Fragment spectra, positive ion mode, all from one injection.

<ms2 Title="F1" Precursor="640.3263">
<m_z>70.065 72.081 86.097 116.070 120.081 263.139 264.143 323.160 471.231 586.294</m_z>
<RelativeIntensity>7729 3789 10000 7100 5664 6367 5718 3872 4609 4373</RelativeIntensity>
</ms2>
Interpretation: Likely formula C30H46N4O11 ([M+H]+, ion C30H47N4O11+). Likely class: Carboxylic acids and derivatives. What was isolated is the M+1 isotope of that ion. Observed at 9.3 min. CE 30.

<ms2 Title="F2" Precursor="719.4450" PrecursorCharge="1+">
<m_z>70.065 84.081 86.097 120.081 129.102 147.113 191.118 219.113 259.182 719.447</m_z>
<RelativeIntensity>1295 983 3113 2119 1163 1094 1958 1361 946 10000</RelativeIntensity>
<ann>"C4H8N+" "C5H10N+" "C5H12N+" "C8H10N+" "C6H13N2O+" "C6H15N2O2+" "C11H15N2O+" "C12H15N2O2+" "C16H23N2O+" "precursor"</ann>
</ms2>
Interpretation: Likely formula C35H58N8O8 ([M+H]+, ion C35H59N8O8+). Likely class: Polypeptides. Observed at 9.3 min. CE 30.

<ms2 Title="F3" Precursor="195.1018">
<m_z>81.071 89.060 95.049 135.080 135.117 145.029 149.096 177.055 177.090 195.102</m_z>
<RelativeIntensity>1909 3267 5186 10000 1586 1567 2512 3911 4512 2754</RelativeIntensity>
<ann>"C6H9+" "" "C6H7O+" "C9H11O+ (C2H4O2 lost)" "" "" "C10H13O+ (CH2O2 lost)" "" "C11H13O2+ (H2O lost)" "precursor"</ann>
</ms2>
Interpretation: Likely formula C11H14O3 ([M+H]+, ion C11H15O3+). Observed at 9.4 min. CE 30.

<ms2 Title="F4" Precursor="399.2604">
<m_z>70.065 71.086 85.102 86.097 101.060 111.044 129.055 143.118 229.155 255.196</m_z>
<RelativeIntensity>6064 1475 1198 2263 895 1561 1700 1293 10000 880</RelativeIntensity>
<ann>"C4H8N+" "C5H11+" "C6H13+" "C5H12N+" "C5H9O2+" "C6H7O2+" "C6H9O3+" "C7H15N2O+" "C11H21N2O3+" "C15H27O3+"</ann>
</ms2>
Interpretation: Tentatively CCC(C)C(NC(=O)C1CCCN1C(=O)C(NC(=O)C(C)N)C(C)C)C(=O)O or a related isomer (C19H34N4O5, [M+H]+). Observed at 9.4 min. CE 30.
Structure candidates for C19H34N4O5 [M+H]+, most likely first: CCC(C)C(NC(=O)C1CCCN1C(=O)C(NC(=O)C(C)N)C(C)C)C(=O)O, p=0.36 | CC(C)CC(NC(=O)C1CCCN1C(=O)C(NC(=O)C(C)N)C(C)C)C(=O)O (in silico), p=0.03 | something else, p=0.61

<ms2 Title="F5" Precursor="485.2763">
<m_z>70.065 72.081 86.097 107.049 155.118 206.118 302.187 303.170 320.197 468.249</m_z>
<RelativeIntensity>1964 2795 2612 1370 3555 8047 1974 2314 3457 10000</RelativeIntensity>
<ann>"C4H8N+" "C4H10N+" "C5H12N+" "C7H7O+" "C8H15N2O+" "C12H16NO2+" "C17H24N3O2+" "C17H23N2O3+" "C17H26N3O3+" "C26H34N3O5+ (NH3 lost)"</ann>
</ms2>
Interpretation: Best ion formula, uncertain: C26H37N4O5+. Observed at 9.4 min. CE 30.

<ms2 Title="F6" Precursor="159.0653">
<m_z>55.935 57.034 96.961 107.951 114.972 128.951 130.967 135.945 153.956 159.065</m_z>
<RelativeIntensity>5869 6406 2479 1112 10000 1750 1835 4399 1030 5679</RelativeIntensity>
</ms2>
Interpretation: Composition C7H11O4+; not identified further. Possibly formed in the source. Much of the strong signal is not assigned to this ion. Observed at 9.4 min. CE 30.

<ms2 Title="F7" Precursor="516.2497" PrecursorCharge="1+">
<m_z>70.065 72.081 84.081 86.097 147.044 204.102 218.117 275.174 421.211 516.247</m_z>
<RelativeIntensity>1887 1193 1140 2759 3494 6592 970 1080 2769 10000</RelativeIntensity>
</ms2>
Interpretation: Fragments with one fitting formula: 86.097 C5H12N+, 84.081 C5H10N+, 72.081 C4H10N+, 70.065 C4H8N+. Formula: undetermined. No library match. Observed at 9.4 min. CE 30.

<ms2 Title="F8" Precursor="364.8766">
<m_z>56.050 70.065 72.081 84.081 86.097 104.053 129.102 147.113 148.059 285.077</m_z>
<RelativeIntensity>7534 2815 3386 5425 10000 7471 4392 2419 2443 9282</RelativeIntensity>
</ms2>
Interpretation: Fragments with one fitting formula: 147.113 C6H15N2O2+, 129.102 C6H13N2O+, 86.097 C5H12N+, 84.081 C5H10N+, 72.081 C4H10N+, 70.065 C4H8N+, 56.050 C3H6N+. Formula: undetermined. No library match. Observed at 9.3 min. CE 30.

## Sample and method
Acquired on: Thermo Q Exactive Orbitrap
Sample: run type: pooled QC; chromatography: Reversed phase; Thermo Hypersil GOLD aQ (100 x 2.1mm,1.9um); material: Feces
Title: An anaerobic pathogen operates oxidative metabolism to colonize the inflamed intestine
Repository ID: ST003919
